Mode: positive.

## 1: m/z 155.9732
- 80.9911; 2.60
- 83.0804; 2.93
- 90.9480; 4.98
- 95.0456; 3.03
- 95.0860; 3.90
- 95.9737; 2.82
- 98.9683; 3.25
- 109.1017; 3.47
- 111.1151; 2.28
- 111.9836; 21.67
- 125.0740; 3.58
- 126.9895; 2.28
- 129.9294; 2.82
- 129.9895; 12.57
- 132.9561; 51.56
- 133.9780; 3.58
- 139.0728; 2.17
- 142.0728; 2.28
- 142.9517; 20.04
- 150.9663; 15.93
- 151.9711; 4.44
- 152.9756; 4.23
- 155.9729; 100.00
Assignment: Reads as inorganic or metal-containing ion. Retention 109 s.

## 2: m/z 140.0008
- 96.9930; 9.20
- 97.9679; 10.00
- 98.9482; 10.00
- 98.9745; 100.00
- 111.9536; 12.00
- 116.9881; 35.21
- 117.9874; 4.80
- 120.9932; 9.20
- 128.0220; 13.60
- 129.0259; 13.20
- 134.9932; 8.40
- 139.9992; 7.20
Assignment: Reads as inorganic or metal-containing ion. Retention 111 s.

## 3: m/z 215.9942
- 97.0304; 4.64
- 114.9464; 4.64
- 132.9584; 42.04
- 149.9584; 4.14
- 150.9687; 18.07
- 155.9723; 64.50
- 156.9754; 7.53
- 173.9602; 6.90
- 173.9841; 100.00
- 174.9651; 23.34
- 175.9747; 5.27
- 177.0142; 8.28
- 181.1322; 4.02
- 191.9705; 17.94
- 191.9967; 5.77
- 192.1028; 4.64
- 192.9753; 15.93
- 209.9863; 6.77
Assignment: Reads as inorganic or metal-containing ion. Retention 101 s.

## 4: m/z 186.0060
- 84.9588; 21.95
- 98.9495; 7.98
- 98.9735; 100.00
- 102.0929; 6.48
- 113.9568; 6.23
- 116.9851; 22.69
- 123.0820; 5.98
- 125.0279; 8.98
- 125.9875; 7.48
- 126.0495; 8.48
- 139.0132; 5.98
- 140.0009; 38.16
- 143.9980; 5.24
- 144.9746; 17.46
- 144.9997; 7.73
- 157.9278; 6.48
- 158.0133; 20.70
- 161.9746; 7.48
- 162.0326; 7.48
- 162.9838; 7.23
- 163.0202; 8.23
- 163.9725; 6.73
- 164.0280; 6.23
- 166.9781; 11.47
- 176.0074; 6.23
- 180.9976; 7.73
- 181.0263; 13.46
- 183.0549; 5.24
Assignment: Reads as calcium adduct ion (CaC6H7N2ONa+). Retention 98 s.

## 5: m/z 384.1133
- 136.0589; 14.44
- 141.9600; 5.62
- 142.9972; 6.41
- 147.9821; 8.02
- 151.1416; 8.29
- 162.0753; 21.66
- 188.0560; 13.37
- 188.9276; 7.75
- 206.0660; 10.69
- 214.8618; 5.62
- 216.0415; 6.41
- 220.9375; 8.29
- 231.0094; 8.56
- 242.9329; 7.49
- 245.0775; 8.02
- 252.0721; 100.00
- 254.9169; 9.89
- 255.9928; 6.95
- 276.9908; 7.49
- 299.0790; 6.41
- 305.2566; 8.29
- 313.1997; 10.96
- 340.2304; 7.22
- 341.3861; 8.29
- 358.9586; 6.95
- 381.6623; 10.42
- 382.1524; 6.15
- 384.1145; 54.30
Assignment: [M+H]+ of C14H17N5O8, probably S-N6-succinyladenosine, O=C(O)CC(Nc1ncnc2c1ncn2C1OC(CO)C(O)C1O)C(=O)O. Retention 100 s.
Candidates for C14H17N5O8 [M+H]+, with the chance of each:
S-N6-succinyladenosine, O=C(O)CC(Nc1ncnc2c1ncn2C1OC(CO)C(O)C1O)C(=O)O, p=79%
none of these, p=21%
Annotated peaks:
384.1145 C14H18N5O8+ precursor
252.0721 C9H10N5O4+ (piece *n1cnc2c(NC(CC(=O)O)C(=O)O)ncnc21)
206.0660 C8H8N5O2+
188.0560 C8H6N5O+
162.0753 C6H12NO4+
142.9972 C5H3O5+
136.0589 C4H10NO4+

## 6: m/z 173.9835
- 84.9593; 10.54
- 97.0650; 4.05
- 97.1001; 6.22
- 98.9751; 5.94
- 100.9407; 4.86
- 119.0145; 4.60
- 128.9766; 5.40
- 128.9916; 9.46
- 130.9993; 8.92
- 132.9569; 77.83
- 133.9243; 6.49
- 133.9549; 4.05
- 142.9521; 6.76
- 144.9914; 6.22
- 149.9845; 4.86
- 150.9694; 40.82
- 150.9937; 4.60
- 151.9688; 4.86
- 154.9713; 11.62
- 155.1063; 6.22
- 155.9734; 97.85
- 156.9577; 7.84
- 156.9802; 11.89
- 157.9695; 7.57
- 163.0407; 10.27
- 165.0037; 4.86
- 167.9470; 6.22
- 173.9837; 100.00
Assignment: Reads as inorganic or metal-containing ion. Retention 112 s.

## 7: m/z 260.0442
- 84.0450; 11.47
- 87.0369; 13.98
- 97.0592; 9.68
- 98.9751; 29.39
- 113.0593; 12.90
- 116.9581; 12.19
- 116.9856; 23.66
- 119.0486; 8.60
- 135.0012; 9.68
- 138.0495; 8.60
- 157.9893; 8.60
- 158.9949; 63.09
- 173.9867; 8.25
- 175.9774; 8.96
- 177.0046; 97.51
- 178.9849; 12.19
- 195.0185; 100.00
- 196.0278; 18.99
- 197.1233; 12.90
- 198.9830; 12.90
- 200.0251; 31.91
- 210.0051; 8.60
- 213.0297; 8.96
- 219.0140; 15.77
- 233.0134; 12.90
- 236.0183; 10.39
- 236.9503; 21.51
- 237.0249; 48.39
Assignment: Reads as calcium adduct ion (CaC8H14NO6+). A better scan would help confirm this. Retention 103 s.

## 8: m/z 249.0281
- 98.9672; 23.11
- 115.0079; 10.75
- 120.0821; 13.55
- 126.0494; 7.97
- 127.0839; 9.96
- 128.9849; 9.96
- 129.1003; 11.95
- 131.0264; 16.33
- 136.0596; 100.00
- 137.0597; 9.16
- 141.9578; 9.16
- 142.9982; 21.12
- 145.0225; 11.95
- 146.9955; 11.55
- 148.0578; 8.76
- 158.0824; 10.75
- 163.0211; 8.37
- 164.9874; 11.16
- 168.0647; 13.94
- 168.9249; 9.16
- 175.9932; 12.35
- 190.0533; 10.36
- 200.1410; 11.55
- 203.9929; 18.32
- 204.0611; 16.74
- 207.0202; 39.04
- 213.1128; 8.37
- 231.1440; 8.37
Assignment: No confident formula. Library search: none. Retention 109 s.

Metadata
Organism or sample type: Mus musculus
Acquired on: Bruker impact HD (Q-TOF)
Preparation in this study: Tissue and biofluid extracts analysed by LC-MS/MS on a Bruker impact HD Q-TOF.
Sample metadata: time: embryonic day 17.5
Study: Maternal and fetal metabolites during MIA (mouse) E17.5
